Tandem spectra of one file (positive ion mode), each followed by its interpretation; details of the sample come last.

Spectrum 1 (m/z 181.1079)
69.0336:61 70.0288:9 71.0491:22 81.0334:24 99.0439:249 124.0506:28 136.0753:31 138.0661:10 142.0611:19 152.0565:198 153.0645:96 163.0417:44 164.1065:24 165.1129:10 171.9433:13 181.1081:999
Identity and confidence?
The ion is C8H13N4O+. This scan alone may not settle the call. Retention 4.6 min.

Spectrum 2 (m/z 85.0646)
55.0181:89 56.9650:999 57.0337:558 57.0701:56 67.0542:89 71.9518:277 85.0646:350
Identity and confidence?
C5H9O+; most likely C5H8O as [M+H]+. No structure assigned. Retention 4.8 min.

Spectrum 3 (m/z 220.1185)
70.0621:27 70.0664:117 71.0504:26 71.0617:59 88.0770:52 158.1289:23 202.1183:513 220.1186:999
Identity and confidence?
Best ion formula, uncertain: C10H14N5O+. This scan alone may not settle the call. Retention 4.7 min.

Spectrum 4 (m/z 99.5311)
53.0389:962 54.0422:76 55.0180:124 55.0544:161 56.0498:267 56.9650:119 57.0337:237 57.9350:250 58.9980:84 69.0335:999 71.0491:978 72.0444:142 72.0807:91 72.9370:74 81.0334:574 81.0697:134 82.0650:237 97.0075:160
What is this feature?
Formula: undetermined. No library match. Retention 4.7 min.

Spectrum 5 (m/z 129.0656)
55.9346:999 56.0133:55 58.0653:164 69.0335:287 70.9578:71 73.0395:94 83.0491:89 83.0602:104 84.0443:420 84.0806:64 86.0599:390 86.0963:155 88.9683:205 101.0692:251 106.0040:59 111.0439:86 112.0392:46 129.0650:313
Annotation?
The ion is C5H9N2O2+. Retention 4.7 min.

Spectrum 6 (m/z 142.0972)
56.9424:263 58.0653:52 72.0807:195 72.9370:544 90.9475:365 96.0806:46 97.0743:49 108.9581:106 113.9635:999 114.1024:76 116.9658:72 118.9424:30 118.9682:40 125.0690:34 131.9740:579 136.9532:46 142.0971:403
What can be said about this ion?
Reads as inorganic or metal-containing ion. Retention 4.9 min.

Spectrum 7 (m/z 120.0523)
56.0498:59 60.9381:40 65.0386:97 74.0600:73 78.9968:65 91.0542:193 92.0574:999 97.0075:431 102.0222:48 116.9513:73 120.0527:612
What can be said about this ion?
The ion is C8H7O+. The selected precursor is its M+1 isotope peak. Retention 4.7 min.

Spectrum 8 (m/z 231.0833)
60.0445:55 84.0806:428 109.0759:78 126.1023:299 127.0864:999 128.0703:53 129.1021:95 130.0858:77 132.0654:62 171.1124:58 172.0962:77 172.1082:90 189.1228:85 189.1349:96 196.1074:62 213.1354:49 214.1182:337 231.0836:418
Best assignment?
Small ions: 128.0703 C6H10NO2+, 127.0864 C6H11N2O+, 109.0759 C6H9N2+, 84.0806 C5H10N+, 60.0445 C2H6NO+. Often a marker: 84.0806 (lysine or pipecolate immonium); isomers are possible. Formula: undetermined. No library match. Retention 4.6 min.

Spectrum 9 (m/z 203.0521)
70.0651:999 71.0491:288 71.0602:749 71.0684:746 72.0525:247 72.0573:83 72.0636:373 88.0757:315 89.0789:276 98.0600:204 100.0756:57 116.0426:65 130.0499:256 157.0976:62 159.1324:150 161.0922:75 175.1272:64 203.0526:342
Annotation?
Small ions: 130.0499 C5H8NO3+, 98.0600 C5H8NO+, 71.0602 C3H7N2+, 71.0491 C4H7O+. Formula: undetermined. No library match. Retention 4.7 min.

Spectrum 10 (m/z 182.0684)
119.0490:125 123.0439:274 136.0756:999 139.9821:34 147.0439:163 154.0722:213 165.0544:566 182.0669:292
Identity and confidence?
Small ions: 136.0756 C8H10NO+, 123.0439 C7H7O2+. Often a marker: 136.0756 (tyrosine immonium); isomers are possible. Formula: undetermined. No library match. Retention 4.9 min.

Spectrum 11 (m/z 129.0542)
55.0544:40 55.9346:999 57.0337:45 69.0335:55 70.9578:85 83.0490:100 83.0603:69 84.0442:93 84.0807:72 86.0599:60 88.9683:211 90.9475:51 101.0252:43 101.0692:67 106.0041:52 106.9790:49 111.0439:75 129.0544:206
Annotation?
Best ion formula, uncertain: C6H9O3+. Retention 4.8 min.

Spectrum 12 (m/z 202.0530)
70.0651:999[C4H8N+] 71.0491:267[C4H7O+] 71.0603:686 88.0755:344[C4H10NO+] 88.0867:45 114.0548:75[C5H8NO2+ loss of C3H4OS] 115.0387:62[C5H7O3+ loss of C3H5NS] 123.0675:65 127.0864:38 132.0653:39 158.1285:129 174.1237:45 202.0541:72[C8H12NO3S+ precursor]
Best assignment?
C8H12NO3S+; most likely C8H11NO3S as [M+H]+. No structure assigned. Retention 4.8 min.

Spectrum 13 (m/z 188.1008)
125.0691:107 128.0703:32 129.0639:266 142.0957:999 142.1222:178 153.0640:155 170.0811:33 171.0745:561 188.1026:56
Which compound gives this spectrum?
Mass differences fit NH3 to 171.0745, H2O + NH3 to 153.0640, CH2O2 to 142.0957. Formula: undetermined. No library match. Retention 4.7 min.

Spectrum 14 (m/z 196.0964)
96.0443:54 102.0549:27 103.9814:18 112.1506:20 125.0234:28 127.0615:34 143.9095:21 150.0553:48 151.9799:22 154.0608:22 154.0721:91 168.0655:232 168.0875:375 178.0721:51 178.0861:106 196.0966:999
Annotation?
Best ion formula, uncertain: C10H14NO3+. Retention 4.8 min.

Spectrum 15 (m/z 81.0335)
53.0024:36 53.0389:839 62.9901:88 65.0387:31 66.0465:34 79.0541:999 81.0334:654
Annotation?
The ion is C5H5O+. Retention 4.8 min.

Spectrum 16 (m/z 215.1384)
72.0807:999[C4H10N+] 74.0964:86[C4H12N+] 135.0554:65[C7H7N2O+ loss of C3H12O2] 215.1395:198[C10H19N2O3+ precursor]
Best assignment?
C10H19N2O3+; most likely C10H18N2O3 as [M+H]+. No structure assigned. Retention 4.7 min.

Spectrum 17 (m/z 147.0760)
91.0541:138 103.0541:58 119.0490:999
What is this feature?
The ion is C5H11N2O3+. Some main peaks are unassigned, so the spectrum may be mixed. Retention 4.6 min.

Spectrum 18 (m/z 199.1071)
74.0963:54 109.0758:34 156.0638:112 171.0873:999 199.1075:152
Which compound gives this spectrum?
Best ion formula, uncertain: C9H15N2O3+. This ion alone may not settle the call. Retention 4.8 min.

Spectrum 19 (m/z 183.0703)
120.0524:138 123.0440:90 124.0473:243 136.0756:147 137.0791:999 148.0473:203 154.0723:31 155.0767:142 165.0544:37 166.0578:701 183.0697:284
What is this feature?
The ion is C6H8N5O2+. The selected precursor is its M+1 isotope peak. Retention 4.6 min.

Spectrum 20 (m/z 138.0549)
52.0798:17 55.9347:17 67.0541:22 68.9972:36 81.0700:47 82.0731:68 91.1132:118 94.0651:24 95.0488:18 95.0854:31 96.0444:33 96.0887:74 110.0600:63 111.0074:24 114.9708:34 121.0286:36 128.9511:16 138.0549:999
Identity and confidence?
The ion is C7H8NO2+. Retention 4.9 min.

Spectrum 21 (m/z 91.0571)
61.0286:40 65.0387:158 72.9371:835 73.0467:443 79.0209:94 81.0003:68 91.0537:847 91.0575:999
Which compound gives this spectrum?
Mass differences fit H2O to 73.0467. Formula: undetermined. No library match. Retention 4.9 min.

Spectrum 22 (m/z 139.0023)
55.0181:66[C3H3O+ loss of C3O3] 68.9971:999[C3HO2+ loss of C3H2O2] 93.0698:36 96.0444:33 111.0075:665[C5H3O3+ loss of CO] 111.0439:35 121.0282:131 121.0394:32 122.0597:208 129.0182:59 139.0025:52[C6H3O4+ precursor]
What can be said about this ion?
Best ion formula, uncertain: C6H3O4+. This scan alone may not settle the call. Retention 4.8 min.

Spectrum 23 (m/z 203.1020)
70.0651:999[C4H8N+] 71.0492:259[C4H7O+] 71.0602:696[C3H7N2+] 71.0684:733 72.0527:170 72.0573:133 72.0636:366 84.0445:66[C4H6NO+] 88.0755:343[C4H10NO+] 89.0788:246 98.0600:224[C5H8NO+] 115.0584:68 129.0659:70[C5H9N2O2+ loss of C3H6O2] 130.0497:538[C5H8NO3+ loss of C3H7NO] 143.0820:73[C6H11N2O2+ loss of C2H4O2] 157.0975:79[C7H13N2O2+ loss of CH2O2] 159.1330:149 161.0919:88[C6H13N2O3+ loss of C2H2O]
Annotation?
C8H15N2O4+; most likely C8H14N2O4 as [M+H]+. No structure assigned. Class: Carboxylic acids and derivatives. Retention 4.7 min.

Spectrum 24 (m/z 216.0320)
93.0572:479[C6H7N+•] 94.0649:23[C6H8N+] 108.0440:15 135.0677:158[C8H9NO+•] 136.0757:226[C8H10NO+ from *c1ccc(NC(C)=O)cc1] 152.0702:28[C8H10NO2+ loss of O2S] 174.0216:115[C6H8NO3S+ loss of C2H2O] 198.0214:47[C8H8NO3S+ loss of H2O] 198.0565:15 216.0321:999[C8H10NO4S+ precursor]
Annotation?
Likely 4-acetamidobenzenesulfonic acid, CC(=O)Nc1ccc(S(=O)(=O)O)cc1 (C8H9NO4S, [M+H]+). Class: Benzene and substituted derivatives. Retention 4.9 min.
Structure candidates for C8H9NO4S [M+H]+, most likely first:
0.79 4-acetamidobenzenesulfonic acid, CC(=O)Nc1ccc(S(=O)(=O)O)cc1
0.21 other

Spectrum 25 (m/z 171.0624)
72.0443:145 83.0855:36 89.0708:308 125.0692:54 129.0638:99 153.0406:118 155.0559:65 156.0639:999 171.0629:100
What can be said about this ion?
Best ion formula, uncertain: C6H12NaO4+. The call may need more than this one scan. Retention 4.9 min.

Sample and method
Species: Homo sapiens
Material: urine
Treatment: nonsmokers
Method: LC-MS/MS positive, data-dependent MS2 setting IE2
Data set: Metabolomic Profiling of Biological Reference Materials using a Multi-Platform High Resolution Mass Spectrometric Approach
